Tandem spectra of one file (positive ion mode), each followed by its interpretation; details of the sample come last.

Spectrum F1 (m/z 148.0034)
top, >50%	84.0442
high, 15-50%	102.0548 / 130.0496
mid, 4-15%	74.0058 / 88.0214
The ion is C2H7NNaO3S+. Another ion of the same compound would help confirm this. Some main peaks are unassigned, so the spectrum may be mixed. It comes off at 23 s.

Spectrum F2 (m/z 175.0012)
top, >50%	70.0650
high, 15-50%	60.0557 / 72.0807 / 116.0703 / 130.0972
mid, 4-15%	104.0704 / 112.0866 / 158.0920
No confident formula. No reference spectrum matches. It comes off at 24 s.

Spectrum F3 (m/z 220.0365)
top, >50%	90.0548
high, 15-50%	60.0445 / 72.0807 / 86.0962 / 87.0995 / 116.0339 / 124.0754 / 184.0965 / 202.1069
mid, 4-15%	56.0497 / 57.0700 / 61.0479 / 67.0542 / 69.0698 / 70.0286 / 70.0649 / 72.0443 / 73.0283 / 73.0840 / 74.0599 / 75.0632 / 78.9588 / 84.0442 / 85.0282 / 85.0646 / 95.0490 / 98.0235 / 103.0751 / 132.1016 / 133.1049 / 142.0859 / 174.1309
C9H11KNO3+; most likely C9H11NO3 as [M+K]+. No structure assigned. Confidence 0.71. It comes off at 25 s.
Peak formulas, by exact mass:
124.0754 C7H10NO+ (C2HKO2 lost)
116.0339 C4H6NO3+ (C5H5K lost)
98.0235 C4H4NO2+ (C5H7KO lost)
95.0490 C6H7O+ (C3H4KNO2 lost)
90.0548 C3H8NO2+ (C6H3KO lost)
85.0646 C5H9O+ (C4H2KNO2 lost)
85.0282 C4H5O2+ (C5H6KNO lost)
84.0442 C4H6NO+ (C5H5KO2 lost)
78.9588 C2KO+ (C7H11NO2 lost)
74.0599 C3H8NO+ (C6H3KO2 lost)
73.0283 C3H5O2+ (C6H6KNO lost)
72.0443 C3H6NO+ (C6H5KO2 lost)
70.0649 C4H8N+ (C5H3KO3 lost)
70.0286 C3H4NO+ (C6H7KO2 lost)
69.0698 C5H9+ (C4H2KNO3 lost)
67.0542 C5H7+ (C4H4KNO3 lost)
60.0445 C2H6NO+ (C7H5KO2 lost)
57.0700 C4H9+ (C5H2KNO3 lost)
56.0497 C3H6N+ (C6H5KO3 lost)

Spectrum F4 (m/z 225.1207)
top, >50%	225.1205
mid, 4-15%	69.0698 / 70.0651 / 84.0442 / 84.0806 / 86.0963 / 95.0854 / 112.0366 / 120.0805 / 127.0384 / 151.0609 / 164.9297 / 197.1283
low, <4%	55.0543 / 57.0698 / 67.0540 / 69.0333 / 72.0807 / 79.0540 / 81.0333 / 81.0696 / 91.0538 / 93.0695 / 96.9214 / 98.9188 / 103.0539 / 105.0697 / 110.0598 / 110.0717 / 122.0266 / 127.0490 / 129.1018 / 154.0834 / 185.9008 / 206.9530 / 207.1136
C9H18N2NaO3+; most likely C9H18N2O3 as [M+Na]+. No structure assigned. Confidence 0.84. It comes off at 26 s.
Peak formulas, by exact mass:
225.1205 C9H18N2NaO3+ (precursor)
154.0834 C6H13NNaO2+ (C3H5NO lost)
129.1018 C6H13N2O+ (C3H5NaO2 lost)
127.0490 C5H7N2O2+ (C4H11NaO lost)
127.0384 C6H7O3+ (C3H11N2Na lost)
120.0805 C8H10N+ (CH8NNaO3 lost)
112.0366 C3H7NNaO2+ (C6H11NO lost)
110.0598 C6H8NO+ (C3H10NNaO2 lost)
105.0697 C8H9+ (CH9N2NaO3 lost)
103.0539 C8H7+ (CH11N2NaO3 lost)
95.0854 C7H11+ (C2H7N2NaO3 lost)
93.0695 C7H9+ (C2H9N2NaO3 lost)
91.0538 C7H7+ (C2H11N2NaO3 lost)
86.0963 C5H12N+ (C4H6NNaO3 lost)
84.0806 C5H10N+ (C4H8NNaO3 lost)
84.0442 C4H6NO+ (C5H12NNaO2 lost)
81.0696 C6H9+ (C3H9N2NaO3 lost)
81.0333 C5H5O+ (C4H13N2NaO2 lost)
79.0540 C6H7+ (C3H11N2NaO3 lost)
72.0807 C4H10N+ (C5H8NNaO3 lost)
70.0651 C4H8N+ (C5H10NNaO3 lost)
69.0698 C5H9+ (C4H9N2NaO3 lost)
69.0333 C4H5O+ (C5H13N2NaO2 lost)
67.0540 C5H7+ (C4H11N2NaO3 lost)
57.0698 C4H9+ (C5H9N2NaO3 lost)
55.0543 C4H7+ (C5H11N2NaO3 lost)

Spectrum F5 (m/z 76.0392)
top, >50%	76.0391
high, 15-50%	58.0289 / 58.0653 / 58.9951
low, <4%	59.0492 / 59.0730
The ion is C2H6NO2+. It comes off at 26 s.

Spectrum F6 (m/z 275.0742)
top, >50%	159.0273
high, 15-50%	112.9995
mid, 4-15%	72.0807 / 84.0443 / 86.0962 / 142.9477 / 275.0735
Fragments with one fitting formula: 72.0807 C4H10N+. No confident formula. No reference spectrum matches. It comes off at 27 s.

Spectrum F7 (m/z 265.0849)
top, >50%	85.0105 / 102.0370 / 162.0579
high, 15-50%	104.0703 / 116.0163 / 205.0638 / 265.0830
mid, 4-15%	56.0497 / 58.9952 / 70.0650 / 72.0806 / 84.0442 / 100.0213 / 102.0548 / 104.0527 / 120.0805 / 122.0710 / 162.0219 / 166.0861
Tentative composition C9H17N2O5S+. Confidence 0.54. It comes off at 28 s.
Peak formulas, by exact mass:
265.0830 C9H17N2O5S+ (precursor)
205.0638 C7H13N2O3S+ (C2H4O2 lost)
166.0861 C9H12NO2+ (H5NO3S lost)
162.0579 C6H12NO2S+ (C3H5NO3 lost)
162.0219 C5H8NO3S+ (C4H9NO2 lost)
120.0805 C8H10N+ (CH7NO5S lost)
116.0163 C4H6NOS+ (C5H11NO4 lost)
104.0703 C4H10NO2+ (C5H7NO3S lost)
104.0527 C4H10NS+ (C5H7NO5 lost)
102.0548 C4H8NO2+ (C5H9NO3S lost)
102.0370 C4H8NS+ (C5H9NO5 lost)
100.0213 C4H6NS+ (C5H11NO5 lost)
85.0105 C4H5S+ (C5H12N2O5 lost)
84.0442 C4H6NO+ (C5H11NO4S lost)
72.0806 C4H10N+ (C5H7NO5S lost)
70.0650 C4H8N+ (C5H9NO5S lost)
58.9952 C2H3S+
56.0497 C3H6N+

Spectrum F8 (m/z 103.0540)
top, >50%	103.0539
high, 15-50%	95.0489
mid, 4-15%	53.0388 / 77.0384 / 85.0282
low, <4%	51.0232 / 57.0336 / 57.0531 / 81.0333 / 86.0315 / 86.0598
The ion is C8H7+. It comes off at 29 s.

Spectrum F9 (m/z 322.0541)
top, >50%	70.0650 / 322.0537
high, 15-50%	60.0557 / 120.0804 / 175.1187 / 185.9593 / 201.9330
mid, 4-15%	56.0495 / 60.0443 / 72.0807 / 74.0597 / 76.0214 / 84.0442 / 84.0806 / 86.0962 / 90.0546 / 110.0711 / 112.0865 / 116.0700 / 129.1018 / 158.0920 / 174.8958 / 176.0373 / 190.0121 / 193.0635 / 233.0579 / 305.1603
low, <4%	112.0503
Precursor loses C5H8O4 to 190.0121. Fragments with one fitting formula: 158.0920 C6H12N3O2+, 120.0804 C8H10N+, 116.0700 C5H10NO2+, 112.0865 C5H10N3+, 110.0711 C5H8N3+, 90.0546 C3H8NO2+, 86.0962 C5H12N+, 84.0806 C5H10N+, 84.0442 C4H6NO+, 74.0597 C3H8NO+, 72.0807 C4H10N+, 70.0650 C4H8N+, 60.0443 C2H6NO+, 56.0495 C3H6N+. Often a marker: 120.0804 (phenylalanine immonium), 84.0442 (glutamate or glutamine fragment), 70.0650 (proline immonium); isomers are possible. No confident formula. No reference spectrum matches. It comes off at 29 s.

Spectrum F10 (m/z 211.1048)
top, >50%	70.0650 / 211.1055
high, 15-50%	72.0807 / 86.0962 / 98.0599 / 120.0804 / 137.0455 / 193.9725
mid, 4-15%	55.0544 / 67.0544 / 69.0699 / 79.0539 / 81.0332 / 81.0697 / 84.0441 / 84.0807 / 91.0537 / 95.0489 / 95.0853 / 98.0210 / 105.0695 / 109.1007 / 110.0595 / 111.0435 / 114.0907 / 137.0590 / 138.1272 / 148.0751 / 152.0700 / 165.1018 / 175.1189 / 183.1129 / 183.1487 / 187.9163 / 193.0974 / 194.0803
Tentative composition C8H16N2NaO3+. Confidence 0.51. It comes off at 29 s.
Peak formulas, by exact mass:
211.1055 C8H16N2NaO3+ (precursor)
152.0700 C8H10NO2+ (H6NNaO lost)
137.0590 C8H9O2+ (H7N2NaO lost)
120.0804 C8H10N+ (H6NNaO3 lost)
114.0907 C6H12NO+ (C2H4NNaO2 lost)
111.0435 C6H7O2+ (C2H9N2NaO lost)
110.0595 C6H8NO+ (C2H8NNaO2 lost)
109.1007 C8H13+ (H3N2NaO3 lost)
105.0695 C8H9+ (H7N2NaO3 lost)
98.0599 C5H8NO+ (C3H8NNaO2 lost)
98.0210 C2H5NNaO2+ (C6H11NO lost)
95.0853 C7H11+ (CH5N2NaO3 lost)
95.0489 C6H7O+ (C2H9N2NaO2 lost)
91.0537 C7H7+ (CH9N2NaO3 lost)
86.0962 C5H12N+ (C3H4NNaO3 lost)
84.0807 C5H10N+ (C3H6NNaO3 lost)
84.0441 C4H6NO+ (C4H10NNaO2 lost)
81.0697 C6H9+ (C2H7N2NaO3 lost)
81.0332 C5H5O+ (C3H11N2NaO2 lost)
79.0539 C6H7+ (C2H9N2NaO3 lost)
72.0807 C4H10N+ (C4H6NNaO3 lost)
70.0650 C4H8N+ (C4H8NNaO3 lost)
69.0699 C5H9+ (C3H7N2NaO3 lost)
67.0544 C5H7+ (C3H9N2NaO3 lost)
55.0544 C4H7+ (C4H9N2NaO3 lost)

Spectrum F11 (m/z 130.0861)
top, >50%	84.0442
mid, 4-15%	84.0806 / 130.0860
[M+H]+ of C6H11NO2; best candidate, uncertain: Pipecolic acid, O=C(O)C1CCCCN1. Class: Carboxylic acids and derivatives. Confidence 0.65. It comes off at 29 s.
Candidates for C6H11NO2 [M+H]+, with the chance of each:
0.65 Pipecolic acid, O=C(O)C1CCCCN1
0.35 not listed
Peak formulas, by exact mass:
130.0860 C6H12NO2+ (precursor)
84.0806 C5H10N+ (CH2O2 lost)
84.0442 C4H6NO+ (C2H6O lost)

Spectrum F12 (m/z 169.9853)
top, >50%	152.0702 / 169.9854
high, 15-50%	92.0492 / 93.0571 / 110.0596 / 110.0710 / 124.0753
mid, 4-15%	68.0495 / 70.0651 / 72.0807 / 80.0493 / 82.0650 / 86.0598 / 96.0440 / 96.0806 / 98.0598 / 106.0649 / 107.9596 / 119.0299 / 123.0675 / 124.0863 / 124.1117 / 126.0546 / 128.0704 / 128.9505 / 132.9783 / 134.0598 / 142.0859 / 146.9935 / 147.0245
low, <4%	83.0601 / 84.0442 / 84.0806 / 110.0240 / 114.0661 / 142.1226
No confident formula. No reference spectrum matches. It comes off at 30 s.

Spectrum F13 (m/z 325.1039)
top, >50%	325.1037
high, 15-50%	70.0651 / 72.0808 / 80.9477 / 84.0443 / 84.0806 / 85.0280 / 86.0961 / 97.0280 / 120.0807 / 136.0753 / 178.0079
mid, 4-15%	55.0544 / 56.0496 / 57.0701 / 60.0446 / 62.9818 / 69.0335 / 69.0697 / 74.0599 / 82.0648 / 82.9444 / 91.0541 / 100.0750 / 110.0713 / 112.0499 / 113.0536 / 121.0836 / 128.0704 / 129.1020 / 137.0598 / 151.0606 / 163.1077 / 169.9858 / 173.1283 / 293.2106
Fragments with one fitting formula: 137.0598 C8H9O2+, 136.0753 C8H10NO+, 129.1020 C6H13N2O+, 128.0704 C6H10NO2+, 120.0807 C8H10N+, 112.0499 C4H6N3O+, 110.0713 C5H8N3+, 97.0280 C5H5O2+, 91.0541 C7H7+, 86.0961 C5H12N+, 85.0280 C4H5O2+, 84.0806 C5H10N+, 84.0443 C4H6NO+, 82.0648 C5H8N+, 74.0599 C3H8NO+, 72.0808 C4H10N+, 70.0651 C4H8N+, 69.0697 C5H9+, 69.0335 C4H5O+, 60.0446 C2H6NO+, 57.0701 C4H9+, 56.0496 C3H6N+, 55.0544 C4H7+. Often a marker: 136.0753 (tyrosine immonium), 120.0807 (phenylalanine immonium), 110.0713 (histidine immonium); isomers are possible. No confident formula. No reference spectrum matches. It comes off at 30 s.

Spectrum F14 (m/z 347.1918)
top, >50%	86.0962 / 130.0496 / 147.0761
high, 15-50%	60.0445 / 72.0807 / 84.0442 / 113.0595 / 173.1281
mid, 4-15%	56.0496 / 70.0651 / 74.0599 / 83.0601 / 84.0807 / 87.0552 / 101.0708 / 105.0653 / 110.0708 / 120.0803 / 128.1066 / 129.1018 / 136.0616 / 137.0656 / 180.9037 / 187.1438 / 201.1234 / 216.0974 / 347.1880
C14H27N4O6+; most likely C14H26N4O6 as [M+H]+. No structure assigned. Class: Polypeptides. Confidence 1.00. It comes off at 31 s.
Candidates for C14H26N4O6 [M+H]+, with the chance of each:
0.08 Leu-Ser-Gln, CC(C)CC(N)C(=O)NC(CO)C(=O)NC(CCC(N)=O)C(=O)O
0.06 Ser-Leu-Gln, CC(C)CC(NC(=O)C(N)CO)C(=O)NC(CCC(N)=O)C(=O)O
0.86 not listed
Peak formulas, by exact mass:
347.1880 C14H27N4O6+ (precursor)
216.0974 C8H14N3O4+ (C6H13NO2 lost)
201.1234 C9H17N2O3+ (C5H10N2O3 lost)
187.1438 C9H19N2O2+ (C5H8N2O4 lost)
173.1281 C8H17N2O2+ (C6H10N2O4 lost)
147.0761 C5H11N2O3+
130.0496 C5H8NO3+
129.1018 C6H13N2O+
128.1066 C7H14NO+
120.0803 C8H10N+
113.0595 C6H9O2+
110.0708 C5H8N3+
105.0653 C3H9N2O2+
101.0708 C4H9N2O+
87.0552 C3H7N2O+
86.0962 C5H12N+
84.0807 C5H10N+
84.0442 C4H6NO+
83.0601 C4H7N2+
74.0599 C3H8NO+
72.0807 C4H10N+
70.0651 C4H8N+
60.0445 C2H6NO+
56.0496 C3H6N+

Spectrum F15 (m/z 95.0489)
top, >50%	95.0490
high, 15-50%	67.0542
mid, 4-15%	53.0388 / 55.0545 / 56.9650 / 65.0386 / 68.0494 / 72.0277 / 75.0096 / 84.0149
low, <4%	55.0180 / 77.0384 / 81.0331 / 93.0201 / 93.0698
Likely Phenol, Oc1ccccc1 (C6H6O, [M+H]+). Confidence 0.73. It comes off at 32 s.
Candidates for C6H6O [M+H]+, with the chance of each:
0.73 Phenol, Oc1ccccc1
0.03 bicyclo[2.2.0]hex-5-en-2-one, O=C1CC2C=CC12
0.24 not listed
Peak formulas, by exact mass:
95.0490 C6H7O+ (precursor)
81.0331 C5H5O+ (CH2 lost)
77.0384 C6H5+ phenyl
67.0542 C5H7+ (CO lost)
65.0386 C5H5+ (CH2O lost)
55.0180 C3H3O+ (C3H4 lost)
53.0388 C4H5+ (C2H2O lost)

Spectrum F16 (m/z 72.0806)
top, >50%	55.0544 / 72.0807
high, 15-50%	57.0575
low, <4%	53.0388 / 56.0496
The ion is C4H10N+. Confidence 1.00. It comes off at 32 s.
Peak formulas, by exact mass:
72.0807 C4H10N+ (precursor)
56.0496 C3H6N+ (CH4 lost)
55.0544 C4H7+ (NH3 lost)

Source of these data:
Sample origin: Mus musculus
MS platform: Q Exactive
Preparation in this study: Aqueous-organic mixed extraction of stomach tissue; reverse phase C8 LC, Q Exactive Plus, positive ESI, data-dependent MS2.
Health: uninfected
Time: 12 days
Material: stomach tissue
Stomach position: right
Method: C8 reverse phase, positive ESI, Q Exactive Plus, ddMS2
Study: Mice GIMap Stomach Positive
MassIVE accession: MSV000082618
